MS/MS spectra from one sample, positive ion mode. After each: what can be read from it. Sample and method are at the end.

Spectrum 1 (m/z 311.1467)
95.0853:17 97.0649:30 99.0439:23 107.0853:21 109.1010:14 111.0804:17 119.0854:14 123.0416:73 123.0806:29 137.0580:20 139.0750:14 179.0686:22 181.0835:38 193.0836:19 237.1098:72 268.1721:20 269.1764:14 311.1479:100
Peaks explained: 237.1098 C11H18NaO4+, 181.0835 C8H14NaO3+, 179.0686 C8H12NaO3+, 123.0416 C5H8NaO2+, 99.0439 C5H7O2+, 97.0649 C6H9O+. Best ion formula, uncertain: C14H24NaO6+. Estimated probability 0.81. It comes off at 8.6 min.

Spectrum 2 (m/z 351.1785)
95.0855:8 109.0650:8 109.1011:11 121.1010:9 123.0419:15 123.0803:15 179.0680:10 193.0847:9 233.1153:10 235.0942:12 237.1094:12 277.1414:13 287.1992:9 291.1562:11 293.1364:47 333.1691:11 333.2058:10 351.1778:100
Losses from the precursor: H2O to 333.1691. Best ion formula, uncertain: C17H28NaO6+. A better scan would help confirm this. Estimated probability 0.79. It comes off at 8.6 min.

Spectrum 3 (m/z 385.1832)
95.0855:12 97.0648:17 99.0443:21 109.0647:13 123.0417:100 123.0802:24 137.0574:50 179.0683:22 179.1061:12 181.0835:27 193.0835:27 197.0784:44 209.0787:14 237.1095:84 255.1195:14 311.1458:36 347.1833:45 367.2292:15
Best ion formula, uncertain: C17H30NaO8+. Estimated probability 0.62. It comes off at 8.6 min.

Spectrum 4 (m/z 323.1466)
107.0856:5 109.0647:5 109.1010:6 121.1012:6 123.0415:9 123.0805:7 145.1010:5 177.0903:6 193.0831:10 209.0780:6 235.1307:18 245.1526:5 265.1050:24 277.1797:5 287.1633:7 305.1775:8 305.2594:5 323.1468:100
Ion C15H24NaO6+, likely [M+Na]+ of C15H24O6; structure open. Estimated probability 0.87. It comes off at 8.6 min.
Structure candidates for C15H24O6 [M+Na]+, most likely first: 6% C=C(C)C1(O)C2OC(C)(C)OC2COC12COC(C)(C)O2; 5% C=CCOC1C(C2COC(C)(C)O2)OC2OC(C)(C)OC21; 3% CC1(C)OCC(C23OC(C)(C)C2(C2COC(C)(C)O2)O3)O1; 86% none of these

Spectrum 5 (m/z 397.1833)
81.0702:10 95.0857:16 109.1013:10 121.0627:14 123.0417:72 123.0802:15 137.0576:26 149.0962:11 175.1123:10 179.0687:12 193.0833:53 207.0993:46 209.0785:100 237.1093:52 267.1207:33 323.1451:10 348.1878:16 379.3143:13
Peaks explained: 209.0785 C9H14NaO4+, 193.0833 C9H14NaO3+, 123.0417 C5H8NaO2+. Ion C18H30NaO8+, likely [M+Na]+ of C18H30O8; structure open. Estimated probability 0.86. It comes off at 8.7 min.

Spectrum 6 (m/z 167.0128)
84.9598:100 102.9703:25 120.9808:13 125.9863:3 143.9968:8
Reads as inorganic or metal-containing ion. Estimated probability 0.80. It comes off at 8.7 min.

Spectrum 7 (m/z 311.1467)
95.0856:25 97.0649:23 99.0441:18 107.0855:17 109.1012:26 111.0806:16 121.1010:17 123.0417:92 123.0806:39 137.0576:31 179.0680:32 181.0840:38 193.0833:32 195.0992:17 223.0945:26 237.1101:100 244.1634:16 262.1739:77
Fragments: 237.1101 C11H18NaO4+, 181.0840 C8H14NaO3+, 123.0417 C5H8NaO2+. Best ion formula, uncertain: C14H24NaO6+. Estimated probability 0.77. It comes off at 8.7 min.

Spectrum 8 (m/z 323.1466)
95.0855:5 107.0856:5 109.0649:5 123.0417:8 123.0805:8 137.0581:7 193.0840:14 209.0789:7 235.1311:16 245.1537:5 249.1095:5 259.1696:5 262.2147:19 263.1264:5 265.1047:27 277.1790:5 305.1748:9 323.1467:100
Losses from the precursor: C2H4O2 to 263.1264. Ion C15H24NaO6+, likely [M+Na]+ of C15H24O6; structure open. Estimated probability 0.89. It comes off at 8.7 min.

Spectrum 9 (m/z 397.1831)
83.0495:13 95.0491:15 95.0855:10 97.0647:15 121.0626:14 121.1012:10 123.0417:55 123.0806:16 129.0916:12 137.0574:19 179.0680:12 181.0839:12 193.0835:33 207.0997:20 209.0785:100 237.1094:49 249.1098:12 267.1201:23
Fragment formulas: 267.1201 C12H20NaO5+, 237.1094 C11H18NaO4+, 209.0785 C9H14NaO4+, 207.0997 C10H16NaO3+, 193.0835 C9H14NaO3+, 123.0417 C5H8NaO2+. Ion C18H30NaO8+, likely [M+Na]+ of C18H30O8; structure open. Estimated probability 0.87. It comes off at 8.8 min.

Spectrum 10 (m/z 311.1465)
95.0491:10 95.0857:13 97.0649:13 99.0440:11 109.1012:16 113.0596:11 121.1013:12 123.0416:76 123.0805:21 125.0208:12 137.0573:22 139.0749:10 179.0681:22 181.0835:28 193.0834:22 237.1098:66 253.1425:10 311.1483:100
Ion C14H24NaO6+, likely [M+Na]+ of C14H24O6; structure open. Estimated probability 0.83. It comes off at 8.8 min.

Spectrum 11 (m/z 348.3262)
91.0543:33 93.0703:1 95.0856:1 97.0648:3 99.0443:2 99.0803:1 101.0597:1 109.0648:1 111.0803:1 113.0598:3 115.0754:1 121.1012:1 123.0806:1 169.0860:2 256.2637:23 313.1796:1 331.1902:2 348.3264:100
Ion C23H42NO+, likely [M]+ of C23H42NO; structure open. Likely class: Benzene and substituted derivatives. Estimated probability 0.75. It comes off at 8.8 min.

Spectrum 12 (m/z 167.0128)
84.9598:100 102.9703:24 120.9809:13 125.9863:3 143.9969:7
Reads as inorganic or metal-containing ion. Estimated probability 0.80. It comes off at 8.8 min.

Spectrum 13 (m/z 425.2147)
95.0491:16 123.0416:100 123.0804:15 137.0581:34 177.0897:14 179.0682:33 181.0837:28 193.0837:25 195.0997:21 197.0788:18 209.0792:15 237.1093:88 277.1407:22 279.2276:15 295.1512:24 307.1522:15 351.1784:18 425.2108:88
By mass alone: 95.0491 C6H7O+. No formula scored well. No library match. It comes off at 8.8 min.

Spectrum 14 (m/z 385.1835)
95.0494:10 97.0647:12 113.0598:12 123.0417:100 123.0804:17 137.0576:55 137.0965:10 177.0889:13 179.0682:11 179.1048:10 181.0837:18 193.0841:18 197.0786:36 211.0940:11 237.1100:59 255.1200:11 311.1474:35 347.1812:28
Assigned ions: 237.1100 C11H18NaO4+, 137.0576 C6H10NaO2+, 123.0417 C5H8NaO2+. Best ion formula, uncertain: C17H30NaO8+. Estimated probability 0.62. It comes off at 8.8 min.

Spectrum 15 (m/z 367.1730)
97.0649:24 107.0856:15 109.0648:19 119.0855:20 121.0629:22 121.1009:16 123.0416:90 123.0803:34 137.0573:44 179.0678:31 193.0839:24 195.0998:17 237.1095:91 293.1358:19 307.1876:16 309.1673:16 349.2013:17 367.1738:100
Fragment formulas: 237.1095 C11H18NaO4+, 193.0839 C9H14NaO3+, 179.0678 C8H12NaO3+, 137.0573 C6H10NaO2+, 123.0416 C5H8NaO2+, 97.0649 C6H9O+. Best ion formula, uncertain: C17H28NaO7+. Estimated probability 0.76. It comes off at 8.9 min.

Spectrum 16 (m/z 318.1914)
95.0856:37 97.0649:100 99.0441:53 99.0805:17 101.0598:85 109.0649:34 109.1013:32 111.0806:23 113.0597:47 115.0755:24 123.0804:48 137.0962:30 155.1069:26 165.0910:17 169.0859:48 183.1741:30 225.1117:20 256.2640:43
Best ion formula, uncertain: C15H28NO6+. Estimated probability 0.81. It comes off at 8.9 min.

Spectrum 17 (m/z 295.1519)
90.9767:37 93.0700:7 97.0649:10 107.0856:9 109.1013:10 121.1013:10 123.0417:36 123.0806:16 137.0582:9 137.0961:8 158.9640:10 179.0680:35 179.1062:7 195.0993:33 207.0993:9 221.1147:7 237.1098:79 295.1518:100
Best ion formula, uncertain: C14H24NaO5+. Estimated probability 0.58. It comes off at 8.9 min.

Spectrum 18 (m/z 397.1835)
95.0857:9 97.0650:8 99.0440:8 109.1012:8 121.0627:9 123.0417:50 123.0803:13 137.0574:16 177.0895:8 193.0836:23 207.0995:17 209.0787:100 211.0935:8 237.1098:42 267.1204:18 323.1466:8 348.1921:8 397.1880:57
By mass alone: 109.1012 C8H13+, 99.0440 C5H7O2+, 95.0857 C7H11+. Formula candidates: C18H30NaO8+, score 0.29. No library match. It comes off at 8.9 min.

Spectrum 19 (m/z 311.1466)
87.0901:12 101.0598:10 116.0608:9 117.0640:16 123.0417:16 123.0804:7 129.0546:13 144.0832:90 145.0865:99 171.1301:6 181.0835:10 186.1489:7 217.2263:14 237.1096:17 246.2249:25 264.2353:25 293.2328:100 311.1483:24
Best ion formula, uncertain: C14H24NaO6+. A better scan would help confirm this. Some main peaks are unassigned, so the spectrum may be mixed. It comes off at 8.9 min.

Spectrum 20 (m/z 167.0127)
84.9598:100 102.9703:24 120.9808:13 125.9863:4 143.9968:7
Reads as inorganic or metal-containing ion. Estimated probability 0.80. It comes off at 9.0 min.

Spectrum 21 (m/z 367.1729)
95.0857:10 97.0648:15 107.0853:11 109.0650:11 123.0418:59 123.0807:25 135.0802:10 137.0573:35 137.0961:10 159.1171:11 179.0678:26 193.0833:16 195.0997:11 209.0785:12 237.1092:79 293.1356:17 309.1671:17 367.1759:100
By mass alone: 159.1171 C12H15+, 107.0853 C8H11+, 97.0648 C6H9O+. Formula candidates: C17H28NaO7+, score 0.18. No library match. It comes off at 9.0 min.

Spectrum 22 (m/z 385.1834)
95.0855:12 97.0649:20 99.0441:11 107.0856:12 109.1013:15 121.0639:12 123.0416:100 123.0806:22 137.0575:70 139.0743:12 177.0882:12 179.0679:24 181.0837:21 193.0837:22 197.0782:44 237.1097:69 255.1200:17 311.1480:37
Fragments: 137.0575 C6H10NaO2+, 123.0416 C5H8NaO2+. Best ion formula, uncertain: C17H30NaO8+. Estimated probability 0.62. It comes off at 9.0 min.

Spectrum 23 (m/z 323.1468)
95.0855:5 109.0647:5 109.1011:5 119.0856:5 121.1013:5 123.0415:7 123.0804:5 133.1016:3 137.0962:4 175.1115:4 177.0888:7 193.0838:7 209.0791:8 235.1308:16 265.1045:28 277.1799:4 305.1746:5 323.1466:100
Losses from the precursor: C6H10O4 to 177.0888. Fragment formulas: 265.1045 C12H18NaO5+, 235.1308 C12H20NaO3+, 209.0791 C9H14NaO4+, 193.0838 C9H14NaO3+, 177.0888 C9H14NaO2+, 123.0415 C5H8NaO2+. Ion C15H24NaO6+, likely [M+Na]+ of C15H24O6; structure open. Estimated probability 0.76. It comes off at 9.0 min.

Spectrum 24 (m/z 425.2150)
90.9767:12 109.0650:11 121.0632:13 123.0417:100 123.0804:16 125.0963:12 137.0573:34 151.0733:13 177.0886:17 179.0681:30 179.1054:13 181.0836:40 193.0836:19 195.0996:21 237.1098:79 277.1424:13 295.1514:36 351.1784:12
Fragments: 237.1098 C11H18NaO4+, 123.0417 C5H8NaO2+. Ion C20H34NaO8+, likely [M+Na]+ of C20H34O8; structure open. Estimated probability 0.88. It comes off at 9.0 min.

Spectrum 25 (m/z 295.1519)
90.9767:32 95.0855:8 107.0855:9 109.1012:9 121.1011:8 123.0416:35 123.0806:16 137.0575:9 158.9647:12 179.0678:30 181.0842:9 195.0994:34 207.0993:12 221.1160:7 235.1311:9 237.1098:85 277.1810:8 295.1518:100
Losses from the precursor: C2H4O2 to 235.1311. Best ion formula, uncertain: C14H24NaO5+. Estimated probability 0.54. It comes off at 9.0 min.

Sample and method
Source given for the study: environmental samples
MS platform: Q Exactive
Run details: extract: PPL solid-phase extraction, methanol eluate; time: initial; setting: dark incubation experiment; material: seawater dissolved organic matter extract
Data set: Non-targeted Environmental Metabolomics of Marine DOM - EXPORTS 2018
